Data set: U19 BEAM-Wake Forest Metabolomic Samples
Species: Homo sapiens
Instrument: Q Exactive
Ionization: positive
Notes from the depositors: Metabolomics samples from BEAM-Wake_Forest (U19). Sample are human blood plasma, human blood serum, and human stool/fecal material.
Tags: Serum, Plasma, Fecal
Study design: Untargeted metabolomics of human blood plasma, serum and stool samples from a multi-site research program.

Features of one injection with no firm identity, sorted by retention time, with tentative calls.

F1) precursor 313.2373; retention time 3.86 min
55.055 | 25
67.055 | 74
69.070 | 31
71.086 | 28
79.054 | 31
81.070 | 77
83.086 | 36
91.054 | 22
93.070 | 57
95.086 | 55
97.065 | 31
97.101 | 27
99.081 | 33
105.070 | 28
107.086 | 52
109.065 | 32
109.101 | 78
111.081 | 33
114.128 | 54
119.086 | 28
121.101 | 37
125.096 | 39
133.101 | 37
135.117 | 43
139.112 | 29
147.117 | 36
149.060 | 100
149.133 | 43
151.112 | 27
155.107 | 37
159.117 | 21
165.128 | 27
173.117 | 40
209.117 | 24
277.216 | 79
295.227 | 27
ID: Likely formula C18H32O4 ([M+H]+, ion C18H33O4+).
Peak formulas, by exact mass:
- 55.055: C4H7+
- 67.055: C5H7+
- 69.070: C5H9+
- 71.086: C5H11+
- 79.054: C6H7+
- 81.070: C6H9+
- 83.086: C6H11+
- 91.054: C7H7+
- 93.070: C7H9+
- 95.086: C7H11+
- 97.065: C6H9O+
- 97.101: C7H13+
- 99.081: C6H11O+
- 105.070: C8H9+
- 107.086: C8H11+
- 109.065: C7H9O+
- 109.101: C8H13+
- 111.081: C7H11O+
- 119.086: C9H11+
- 121.101: C9H13+
- 125.096: C8H13O+
- 133.101: C10H13+
- 135.117: C10H15+
- 139.112: C9H15O+
- 147.117: C11H15+
- 149.060: C9H9O2+
- 149.133: C11H17+
- 151.112: C10H15O+
- 155.107: C9H15O2+
- 159.117: C12H15+
- 165.128: C11H17O+
- 173.117: C9H17O3+
- 277.216: C18H29O2+ loss of 2 H2O
- 295.227: C18H31O3+ loss of H2O

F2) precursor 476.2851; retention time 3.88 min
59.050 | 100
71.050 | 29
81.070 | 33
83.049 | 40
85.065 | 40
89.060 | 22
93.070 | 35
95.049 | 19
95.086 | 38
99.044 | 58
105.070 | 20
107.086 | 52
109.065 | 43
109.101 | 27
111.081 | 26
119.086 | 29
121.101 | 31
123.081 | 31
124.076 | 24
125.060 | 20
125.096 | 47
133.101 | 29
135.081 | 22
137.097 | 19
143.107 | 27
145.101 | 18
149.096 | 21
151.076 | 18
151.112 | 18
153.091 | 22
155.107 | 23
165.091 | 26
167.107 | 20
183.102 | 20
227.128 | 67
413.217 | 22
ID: Tentative composition C23H42NO9+.
Peak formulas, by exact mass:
- 59.050: C3H7O+
- 71.050: C4H7O+
- 81.070: C6H9+
- 83.049: C5H7O+
- 85.065: C5H9O+
- 89.060: C4H9O2+
- 93.070: C7H9+
- 95.049: C6H7O+
- 95.086: C7H11+
- 99.044: C5H7O2+
- 105.070: C8H9+
- 107.086: C8H11+
- 109.065: C7H9O+
- 109.101: C8H13+
- 111.081: C7H11O+
- 119.086: C9H11+
- 121.101: C9H13+
- 123.081: C8H11O+
- 125.060: C7H9O2+
- 125.096: C8H13O+
- 133.101: C10H13+
- 135.081: C9H11O+
- 137.097: C9H13O+
- 143.107: C8H15O2+
- 145.101: C11H13+
- 149.096: C10H13O+
- 151.076: C9H11O2+
- 151.112: C10H15O+
- 153.091: C9H13O2+
- 155.107: C9H15O2+
- 165.091: C10H13O2+
- 167.107: C10H15O2+
- 183.102: C10H15O3+
- 227.128: C12H19O4+
- 413.217: C21H33O8+ loss of C2H9NO

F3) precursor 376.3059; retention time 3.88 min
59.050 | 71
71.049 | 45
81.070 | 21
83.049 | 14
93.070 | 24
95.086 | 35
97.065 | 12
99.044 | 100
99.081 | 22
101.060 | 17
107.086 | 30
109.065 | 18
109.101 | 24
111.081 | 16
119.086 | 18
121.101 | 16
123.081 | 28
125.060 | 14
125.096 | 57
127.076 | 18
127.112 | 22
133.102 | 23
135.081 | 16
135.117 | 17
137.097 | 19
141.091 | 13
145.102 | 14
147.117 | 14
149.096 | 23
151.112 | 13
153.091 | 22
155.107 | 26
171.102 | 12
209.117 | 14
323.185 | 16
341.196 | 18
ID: Likely formula C20H38O5 ([M+NH4]+, ion C20H42NO5+).
Peak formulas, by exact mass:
- 59.050: C3H7O+
- 71.049: C4H7O+
- 81.070: C6H9+
- 83.049: C5H7O+
- 93.070: C7H9+
- 95.086: C7H11+
- 97.065: C6H9O+
- 99.044: C5H7O2+
- 99.081: C6H11O+
- 101.060: C5H9O2+
- 107.086: C8H11+
- 109.065: C7H9O+
- 109.101: C8H13+
- 111.081: C7H11O+
- 119.086: C9H11+
- 121.101: C9H13+
- 123.081: C8H11O+
- 125.060: C7H9O2+
- 125.096: C8H13O+
- 127.076: C7H11O2+
- 127.112: C8H15O+
- 133.102: C10H13+
- 135.081: C9H11O+
- 135.117: C10H15+
- 137.097: C9H13O+
- 141.091: C8H13O2+
- 145.102: C11H13+
- 147.117: C11H15+
- 149.096: C10H13O+
- 151.112: C10H15O+
- 153.091: C9H13O2+
- 155.107: C9H15O2+
- 171.102: C9H15O3+

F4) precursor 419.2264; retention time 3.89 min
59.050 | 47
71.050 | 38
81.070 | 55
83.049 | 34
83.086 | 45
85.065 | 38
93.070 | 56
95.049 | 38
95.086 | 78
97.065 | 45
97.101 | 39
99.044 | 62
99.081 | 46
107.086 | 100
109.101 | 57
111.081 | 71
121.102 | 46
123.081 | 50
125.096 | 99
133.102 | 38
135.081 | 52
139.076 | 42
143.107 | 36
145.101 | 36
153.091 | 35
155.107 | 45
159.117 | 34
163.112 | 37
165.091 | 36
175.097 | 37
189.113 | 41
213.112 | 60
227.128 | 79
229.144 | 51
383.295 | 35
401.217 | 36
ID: Tentative composition C20H35O9+.
Peak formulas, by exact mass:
- 59.050: C3H7O+
- 71.050: C4H7O+
- 81.070: C6H9+
- 83.049: C5H7O+
- 83.086: C6H11+
- 85.065: C5H9O+
- 93.070: C7H9+
- 95.049: C6H7O+
- 95.086: C7H11+
- 97.065: C6H9O+
- 97.101: C7H13+
- 99.044: C5H7O2+
- 99.081: C6H11O+
- 107.086: C8H11+
- 109.101: C8H13+
- 111.081: C7H11O+
- 121.102: C9H13+
- 123.081: C8H11O+
- 125.096: C8H13O+
- 133.102: C10H13+
- 135.081: C9H11O+
- 139.076: C8H11O2+
- 143.107: C8H15O2+
- 145.101: C11H13+
- 153.091: C9H13O2+
- 155.107: C9H15O2+
- 159.117: C12H15+
- 163.112: C11H15O+
- 165.091: C10H13O2+
- 175.097: C8H15O4+
- 189.113: C9H17O4+
- 213.112: C11H17O4+
- 227.128: C12H19O4+
- 229.144: C12H21O4+
- 401.217: C20H33O8+ loss of H2O

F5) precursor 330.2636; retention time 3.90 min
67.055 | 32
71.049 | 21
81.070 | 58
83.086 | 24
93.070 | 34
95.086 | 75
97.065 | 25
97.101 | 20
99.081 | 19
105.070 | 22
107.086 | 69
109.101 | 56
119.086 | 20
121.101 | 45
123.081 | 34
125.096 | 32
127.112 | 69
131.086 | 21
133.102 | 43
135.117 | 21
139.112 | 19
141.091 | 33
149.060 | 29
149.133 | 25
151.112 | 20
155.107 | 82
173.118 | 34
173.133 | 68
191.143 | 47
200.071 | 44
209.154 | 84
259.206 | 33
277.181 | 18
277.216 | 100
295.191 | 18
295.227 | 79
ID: Likely formula C18H32O4 ([M+NH4]+, ion C18H36NO4+).
Peak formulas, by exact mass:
- 67.055: C5H7+
- 71.049: C4H7O+
- 81.070: C6H9+
- 83.086: C6H11+
- 93.070: C7H9+
- 95.086: C7H11+
- 97.065: C6H9O+
- 97.101: C7H13+
- 99.081: C6H11O+
- 105.070: C8H9+
- 107.086: C8H11+
- 109.101: C8H13+
- 119.086: C9H11+
- 121.101: C9H13+
- 123.081: C8H11O+
- 125.096: C8H13O+
- 127.112: C8H15O+
- 131.086: C10H11+
- 133.102: C10H13+
- 135.117: C10H15+
- 139.112: C9H15O+
- 141.091: C8H13O2+
- 149.060: C9H9O2+
- 149.133: C11H17+
- 151.112: C10H15O+
- 155.107: C9H15O2+
- 173.118: C9H17O3+
- 173.133: C13H17+
- 259.206: C18H27O+ loss of H9NO3
- 277.216: C18H29O2+ loss of 2 H2O + NH3
- 295.227: C18H31O3+ loss of H2O + NH3

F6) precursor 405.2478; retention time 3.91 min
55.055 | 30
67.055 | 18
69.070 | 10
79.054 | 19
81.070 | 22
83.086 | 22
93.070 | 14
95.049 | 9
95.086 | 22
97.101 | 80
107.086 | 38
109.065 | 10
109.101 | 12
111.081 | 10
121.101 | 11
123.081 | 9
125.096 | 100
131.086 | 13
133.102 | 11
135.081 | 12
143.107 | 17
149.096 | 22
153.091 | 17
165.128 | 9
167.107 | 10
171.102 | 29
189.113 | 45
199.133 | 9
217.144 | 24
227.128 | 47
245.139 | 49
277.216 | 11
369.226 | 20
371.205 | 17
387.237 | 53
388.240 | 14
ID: Tentative composition C20H37O8+.
Peak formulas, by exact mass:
- 55.055: C4H7+
- 67.055: C5H7+
- 69.070: C5H9+
- 79.054: C6H7+
- 81.070: C6H9+
- 83.086: C6H11+
- 93.070: C7H9+
- 95.049: C6H7O+
- 95.086: C7H11+
- 97.101: C7H13+
- 107.086: C8H11+
- 109.065: C7H9O+
- 109.101: C8H13+
- 111.081: C7H11O+
- 121.101: C9H13+
- 123.081: C8H11O+
- 125.096: C8H13O+
- 131.086: C10H11+
- 133.102: C10H13+
- 135.081: C9H11O+
- 143.107: C8H15O2+
- 149.096: C10H13O+
- 153.091: C9H13O2+
- 165.128: C11H17O+
- 167.107: C10H15O2+
- 171.102: C9H15O3+
- 189.113: C9H17O4+
- 199.133: C11H19O3+
- 217.144: C11H21O4+
- 227.128: C12H19O4+
- 245.139: C12H21O5+
- 277.216: C18H29O2+
- 387.237: C20H35O7+ loss of H2O

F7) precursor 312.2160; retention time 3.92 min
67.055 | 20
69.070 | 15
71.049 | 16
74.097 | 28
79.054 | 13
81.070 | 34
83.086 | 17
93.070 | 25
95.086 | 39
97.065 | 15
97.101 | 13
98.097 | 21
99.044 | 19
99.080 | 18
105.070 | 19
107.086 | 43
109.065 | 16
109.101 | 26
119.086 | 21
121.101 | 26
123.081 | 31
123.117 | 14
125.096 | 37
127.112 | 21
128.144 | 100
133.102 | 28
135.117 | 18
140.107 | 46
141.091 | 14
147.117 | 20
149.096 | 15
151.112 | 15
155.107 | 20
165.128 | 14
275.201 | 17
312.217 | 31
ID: Tentative composition C17H30NO4+. A better scan would help confirm this.
Peak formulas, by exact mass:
- 67.055: C5H7+
- 69.070: C5H9+
- 71.049: C4H7O+
- 74.097: C4H12N+
- 79.054: C6H7+
- 81.070: C6H9+
- 83.086: C6H11+
- 93.070: C7H9+
- 95.086: C7H11+
- 97.065: C6H9O+
- 97.101: C7H13+
- 98.097: C6H12N+
- 99.044: C5H7O2+
- 99.080: C6H11O+
- 105.070: C8H9+
- 107.086: C8H11+
- 109.065: C7H9O+
- 109.101: C8H13+
- 119.086: C9H11+
- 121.101: C9H13+
- 123.081: C8H11O+
- 123.117: C9H15+
- 125.096: C8H13O+
- 127.112: C8H15O+
- 128.144: C8H18N+
- 133.102: C10H13+
- 135.117: C10H15+
- 140.107: C8H14NO+
- 141.091: C8H13O2+
- 147.117: C11H15+
- 149.096: C10H13O+
- 151.112: C10H15O+
- 155.107: C9H15O2+
- 165.128: C11H17O+
- 312.217: precursor

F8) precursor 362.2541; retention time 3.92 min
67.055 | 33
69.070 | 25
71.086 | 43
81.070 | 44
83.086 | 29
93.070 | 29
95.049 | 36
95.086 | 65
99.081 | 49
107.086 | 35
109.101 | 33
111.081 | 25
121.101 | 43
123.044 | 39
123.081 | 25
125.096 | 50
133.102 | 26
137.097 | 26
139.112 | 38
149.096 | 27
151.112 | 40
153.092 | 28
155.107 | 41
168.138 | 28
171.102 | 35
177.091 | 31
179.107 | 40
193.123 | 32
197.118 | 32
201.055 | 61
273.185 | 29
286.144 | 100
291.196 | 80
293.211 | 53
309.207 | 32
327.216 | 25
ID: The ion is C18H36NO6+. A better scan would help confirm this.
Peak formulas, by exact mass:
- 67.055: C5H7+
- 69.070: C5H9+
- 71.086: C5H11+
- 81.070: C6H9+
- 83.086: C6H11+
- 93.070: C7H9+
- 95.049: C6H7O+
- 95.086: C7H11+
- 99.081: C6H11O+
- 107.086: C8H11+
- 109.101: C8H13+
- 111.081: C7H11O+
- 121.101: C9H13+
- 123.044: C7H7O2+
- 123.081: C8H11O+
- 125.096: C8H13O+
- 133.102: C10H13+
- 137.097: C9H13O+
- 139.112: C9H15O+
- 149.096: C10H13O+
- 151.112: C10H15O+
- 153.092: C9H13O2+
- 155.107: C9H15O2+
- 168.138: C10H18NO+
- 171.102: C9H15O3+
- 177.091: C11H13O2+
- 179.107: C11H15O2+
- 193.123: C12H17O2+
- 197.118: C11H17O3+
- 273.185: C18H25O2+ loss of H11NO4
- 291.196: C18H27O3+ loss of H9NO3
- 309.207: C18H29O4+ loss of 2 H2O + NH3
